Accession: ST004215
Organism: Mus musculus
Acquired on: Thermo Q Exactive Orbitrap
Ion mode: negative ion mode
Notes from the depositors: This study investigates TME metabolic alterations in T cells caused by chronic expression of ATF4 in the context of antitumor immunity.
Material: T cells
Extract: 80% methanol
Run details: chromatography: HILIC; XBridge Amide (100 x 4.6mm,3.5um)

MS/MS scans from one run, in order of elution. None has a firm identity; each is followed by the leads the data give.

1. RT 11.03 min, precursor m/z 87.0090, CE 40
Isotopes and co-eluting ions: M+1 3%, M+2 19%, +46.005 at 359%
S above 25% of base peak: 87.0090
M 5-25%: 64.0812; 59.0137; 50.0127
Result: Ion formula probably C3H3O3-.

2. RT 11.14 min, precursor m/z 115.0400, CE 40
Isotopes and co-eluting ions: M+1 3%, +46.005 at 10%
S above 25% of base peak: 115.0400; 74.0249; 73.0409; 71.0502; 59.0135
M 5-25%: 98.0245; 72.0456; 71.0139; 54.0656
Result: Likely formula C5H8O3 ([M-H]-, ion C5H7O3-).

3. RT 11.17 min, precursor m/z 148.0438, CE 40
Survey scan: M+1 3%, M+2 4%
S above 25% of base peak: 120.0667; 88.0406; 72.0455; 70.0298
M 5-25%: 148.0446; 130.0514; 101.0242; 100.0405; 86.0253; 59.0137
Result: The ion is C5H10NO2S-. Likely class: Carboxylic acids and derivatives.
Assigned peaks: 59.0137 C2H3O2- (C3H7NS lost); 70.0298 C3H4NO- (C2H6OS lost); 72.0455 C3H6NO- (C2H4OS lost); 86.0253 C3H4NO2- (C2H6S lost); 88.0406 C3H6NO2- (C2H4S lost); 100.0405 C4H6NO2- (CH4S lost); 148.0446 precursor

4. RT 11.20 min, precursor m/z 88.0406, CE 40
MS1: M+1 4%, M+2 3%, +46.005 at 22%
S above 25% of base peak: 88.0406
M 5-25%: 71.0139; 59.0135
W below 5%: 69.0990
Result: [M-H]- of C3H7NO2; a weak lead is beta-Alanine, NCCC(=O)O or something close to it.
Assigned peaks: 59.0135 C2H3O2- (CH3N lost); 71.0139 C3H3O2- (NH3 lost); 88.0406 precursor
Candidates for C3H7NO2 [M-H]-, with the chance of each: beta-Alanine, NCCC(=O)O (17%); Alanine, CC(N)C(=O)O (17%); Lactamide, CC(O)C(N)=O (4%); none of these (62%)

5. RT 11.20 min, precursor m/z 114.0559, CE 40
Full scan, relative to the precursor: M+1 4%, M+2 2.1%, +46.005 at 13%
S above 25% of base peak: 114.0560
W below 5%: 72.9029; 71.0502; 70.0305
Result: Likely formula C5H9NO2 ([M-H]-, ion C5H8NO2-).
Assigned peaks: 70.0305 C3H4NO- (C2H4O lost); 71.0502 C4H7O- (HNCO lost); 114.0560 precursor

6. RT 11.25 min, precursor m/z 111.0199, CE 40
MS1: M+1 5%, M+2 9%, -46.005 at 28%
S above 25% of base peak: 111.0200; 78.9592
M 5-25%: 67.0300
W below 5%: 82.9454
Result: The ion is C4H3N2O2-.

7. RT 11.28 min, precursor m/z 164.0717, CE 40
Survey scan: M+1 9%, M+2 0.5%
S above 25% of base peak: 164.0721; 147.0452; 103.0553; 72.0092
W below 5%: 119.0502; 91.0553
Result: [M-H]- of C9H11NO2, probably Phenylalanine, NC(Cc1ccccc1)C(=O)O. Likely class: Carboxylic acids and derivatives.
Assigned peaks: 72.0092 C2H2NO2- (C7H8 lost); 91.0553 C7H7- (*Cc1ccccc1); 103.0553 C8H7- (CH3NO2 lost); 147.0452 C9H7O2- (NH3 lost); 164.0721 precursor
Candidates for C9H11NO2 [M-H]-, with the chance of each: Phenylalanine, NC(Cc1ccccc1)C(=O)O (74%); none of these (26%)

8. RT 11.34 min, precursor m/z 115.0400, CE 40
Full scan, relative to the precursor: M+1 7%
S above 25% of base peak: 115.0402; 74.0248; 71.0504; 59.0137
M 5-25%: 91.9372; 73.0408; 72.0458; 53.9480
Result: Likely formula C5H8O3 ([M-H]-, ion C5H7O3-).

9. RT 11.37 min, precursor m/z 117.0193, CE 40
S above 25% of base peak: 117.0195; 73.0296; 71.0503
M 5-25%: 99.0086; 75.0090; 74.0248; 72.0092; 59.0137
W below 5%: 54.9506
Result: Tentatively Succinic acid, O=C(O)CCC(=O)O (C4H6O4, [M-H]-). The spectrum may be mixed.
Assigned peaks: 59.0137 C2H3O2- (C2H2O2 lost); 73.0296 C3H5O2- (CO2 lost); 75.0090 C2H3O3- (C2H2O lost); 99.0086 C4H3O3- (H2O lost); 117.0195 precursor
Candidates for C4H6O4 [M-H]-, with the chance of each: Succinic acid, O=C(O)CCC(=O)O (56%); none of these (44%)

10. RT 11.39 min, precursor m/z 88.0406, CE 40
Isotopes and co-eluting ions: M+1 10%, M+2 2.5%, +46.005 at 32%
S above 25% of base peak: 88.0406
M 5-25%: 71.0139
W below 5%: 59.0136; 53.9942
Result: Likely formula C3H7NO2 ([M-H]-, ion C3H6NO2-).
Assigned peaks: 59.0136 C2H3O2- (CH3N lost); 71.0139 C3H3O2- (NH3 lost); 88.0406 precursor
Candidates for C3H7NO2 [M-H]-, with the chance of each: Alanine, CC(N)C(=O)O (30%); beta-Alanine, NCCC(=O)O (3%); none of these (67%)

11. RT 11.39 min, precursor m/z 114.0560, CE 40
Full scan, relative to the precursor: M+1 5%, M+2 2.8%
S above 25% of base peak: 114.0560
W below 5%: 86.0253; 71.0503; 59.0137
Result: Likely formula C5H9NO2 ([M-H]-, ion C5H8NO2-).
Assigned peaks: 59.0137 C2H3O2- (C3H5N lost); 71.0503 C4H7O- (HNCO lost); 86.0253 C3H4NO2- (C2H4 lost); 114.0560 precursor

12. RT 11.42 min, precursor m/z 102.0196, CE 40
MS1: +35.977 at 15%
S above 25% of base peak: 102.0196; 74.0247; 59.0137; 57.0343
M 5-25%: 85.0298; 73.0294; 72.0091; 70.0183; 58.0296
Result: The ion is C3H4NO3-. Likely class: Carboxylic acids and derivatives.
Assigned peaks: 58.0296 C2H4NO- (CO2 lost); 59.0137 C2H3O2- (HNCO lost); 72.0091 C2H2NO2- (CH2O lost); 74.0247 C2H4NO2- (CO lost); 102.0196 precursor

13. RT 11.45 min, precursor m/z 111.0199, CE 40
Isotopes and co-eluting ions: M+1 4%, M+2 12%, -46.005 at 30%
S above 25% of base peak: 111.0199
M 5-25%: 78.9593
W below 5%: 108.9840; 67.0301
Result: The ion is C4H3N2O2-.

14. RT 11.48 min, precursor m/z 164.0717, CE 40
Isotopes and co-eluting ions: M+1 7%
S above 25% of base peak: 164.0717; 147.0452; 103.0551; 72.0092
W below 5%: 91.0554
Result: [M-H]- of C9H11NO2, probably Phenylalanine, NC(Cc1ccccc1)C(=O)O. Likely class: Carboxylic acids and derivatives.
Assigned peaks: 72.0092 C2H2NO2- (C7H8 lost); 91.0554 C7H7- (*Cc1ccccc1); 103.0551 C8H7- (CH3NO2 lost); 147.0452 C9H7O2- (NH3 lost); 164.0717 precursor
Candidates for C9H11NO2 [M-H]-, with the chance of each: Phenylalanine, NC(Cc1ccccc1)C(=O)O (74%); none of these (26%)

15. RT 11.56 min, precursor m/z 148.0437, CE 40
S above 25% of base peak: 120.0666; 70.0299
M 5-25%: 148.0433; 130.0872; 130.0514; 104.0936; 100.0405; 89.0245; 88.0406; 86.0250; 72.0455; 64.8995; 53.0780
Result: The ion is C5H10NO2S-.
Assigned peaks: 70.0299 C3H4NO- (C2H6OS lost); 72.0455 C3H6NO- (C2H4OS lost); 86.0250 C3H4NO2- (C2H6S lost); 88.0406 C3H6NO2- (C2H4S lost); 100.0405 C4H6NO2- (CH4S lost); 148.0433 precursor

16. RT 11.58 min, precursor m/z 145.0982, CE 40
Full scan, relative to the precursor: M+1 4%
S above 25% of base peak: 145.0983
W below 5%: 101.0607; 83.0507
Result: Likely formula C6H14N2O2 ([M-H]-, ion C6H13N2O2-).
Assigned peaks: 83.0507 C5H7O- (CH6N2O lost); 101.0607 C5H9O2- (CH4N2 lost); 145.0983 precursor

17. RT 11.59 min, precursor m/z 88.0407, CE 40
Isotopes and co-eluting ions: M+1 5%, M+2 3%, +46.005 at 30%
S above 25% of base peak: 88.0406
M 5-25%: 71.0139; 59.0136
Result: [M-H]- of C3H7NO2; a weak lead is Alanine, CC(N)C(=O)O or something close to it. Likely class: Carboxylic acids and derivatives.
Assigned peaks: 59.0136 C2H3O2- (CH3N lost); 71.0139 C3H3O2- (NH3 lost); 88.0406 precursor
Candidates for C3H7NO2 [M-H]-, with the chance of each: Alanine, CC(N)C(=O)O (41%); beta-Alanine, NCCC(=O)O (6%); none of these (53%)

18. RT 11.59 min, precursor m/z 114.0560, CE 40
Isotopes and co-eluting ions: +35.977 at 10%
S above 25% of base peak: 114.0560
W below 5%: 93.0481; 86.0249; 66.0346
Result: Likely formula C5H9NO2 ([M-H]-, ion C5H8NO2-).
Assigned peaks: 66.0346 C4H4N- (CH4O2 lost); 86.0249 C3H4NO2- (C2H4 lost); 114.0560 precursor

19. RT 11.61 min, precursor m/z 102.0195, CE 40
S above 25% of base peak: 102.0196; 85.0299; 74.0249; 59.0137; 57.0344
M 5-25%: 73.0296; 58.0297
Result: The ion is C3H4NO3-.

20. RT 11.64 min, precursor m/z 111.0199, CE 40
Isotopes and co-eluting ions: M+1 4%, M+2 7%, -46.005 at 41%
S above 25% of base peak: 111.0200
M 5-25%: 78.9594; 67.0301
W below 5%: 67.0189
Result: The ion is C4H3N2O2-.

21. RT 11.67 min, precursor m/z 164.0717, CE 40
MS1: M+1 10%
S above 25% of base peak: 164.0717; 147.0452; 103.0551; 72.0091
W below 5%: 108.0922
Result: [M-H]- of C9H11NO2, probably Phenylalanine, NC(Cc1ccccc1)C(=O)O. Likely class: Carboxylic acids and derivatives.
Assigned peaks: 72.0091 C2H2NO2- (C7H8 lost); 103.0551 C8H7- (CH3NO2 lost); 147.0452 C9H7O2- (NH3 lost); 164.0717 precursor
Candidates for C9H11NO2 [M-H]-, with the chance of each: Phenylalanine, NC(Cc1ccccc1)C(=O)O (74%); none of these (26%)

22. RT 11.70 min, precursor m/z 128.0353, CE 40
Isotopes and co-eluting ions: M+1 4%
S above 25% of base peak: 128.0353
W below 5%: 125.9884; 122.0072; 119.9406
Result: Ion formula probably C5H6NO3-.

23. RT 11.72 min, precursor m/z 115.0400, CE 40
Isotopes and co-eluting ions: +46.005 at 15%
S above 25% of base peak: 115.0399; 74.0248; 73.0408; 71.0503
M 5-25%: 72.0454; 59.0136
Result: Likely formula C5H8O3 ([M-H]-, ion C5H7O3-).

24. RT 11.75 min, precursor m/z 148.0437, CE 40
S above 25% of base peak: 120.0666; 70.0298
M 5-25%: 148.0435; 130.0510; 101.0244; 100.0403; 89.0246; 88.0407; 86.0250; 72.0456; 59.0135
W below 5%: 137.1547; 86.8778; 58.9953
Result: The ion is C5H10NO2S-. Likely class: Carboxylic acids and derivatives.
Assigned peaks: 59.0135 C2H3O2- (C3H7NS lost); 70.0298 C3H4NO- (C2H6OS lost); 72.0456 C3H6NO- (C2H4OS lost); 86.0250 C3H4NO2- (C2H6S lost); 88.0407 C3H6NO2- (C2H4S lost); 100.0403 C4H6NO2- (CH4S lost); 148.0435 precursor

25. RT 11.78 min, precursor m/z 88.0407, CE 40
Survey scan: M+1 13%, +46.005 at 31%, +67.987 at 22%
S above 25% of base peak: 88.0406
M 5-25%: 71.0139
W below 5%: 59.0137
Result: [M-H]- of C3H7NO2; a weak lead is Alanine, CC(N)C(=O)O or something close to it. Likely class: Carboxylic acids and derivatives.
Assigned peaks: 59.0137 C2H3O2- (CH3N lost); 71.0139 C3H3O2- (NH3 lost); 88.0406 precursor
Candidates for C3H7NO2 [M-H]-, with the chance of each: Alanine, CC(N)C(=O)O (41%); beta-Alanine, NCCC(=O)O (6%); none of these (53%)

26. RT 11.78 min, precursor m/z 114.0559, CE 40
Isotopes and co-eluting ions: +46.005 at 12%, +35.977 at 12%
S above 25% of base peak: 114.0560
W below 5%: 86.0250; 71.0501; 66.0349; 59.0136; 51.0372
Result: Likely formula C5H9NO2 ([M-H]-, ion C5H8NO2-).
Assigned peaks: 59.0136 C2H3O2- (C3H5N lost); 66.0349 C4H4N- (CH4O2 lost); 71.0501 C4H7O- (HNCO lost); 86.0250 C3H4NO2- (C2H4 lost); 114.0560 precursor

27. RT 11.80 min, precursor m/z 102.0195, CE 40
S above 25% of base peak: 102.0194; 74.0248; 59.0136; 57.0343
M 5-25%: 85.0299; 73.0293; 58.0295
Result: Tentatively N-formylglycine, O=CNCC(=O)O (C3H5NO3, [M-H]-).

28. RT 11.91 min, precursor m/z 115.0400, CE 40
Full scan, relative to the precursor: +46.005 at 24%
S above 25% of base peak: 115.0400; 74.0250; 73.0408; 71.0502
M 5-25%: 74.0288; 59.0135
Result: Likely formula C5H8O3 ([M-H]-, ion C5H7O3-).

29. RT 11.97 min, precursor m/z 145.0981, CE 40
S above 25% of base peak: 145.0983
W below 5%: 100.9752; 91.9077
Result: The ion is C6H13N2O2-. A better scan would help confirm this.
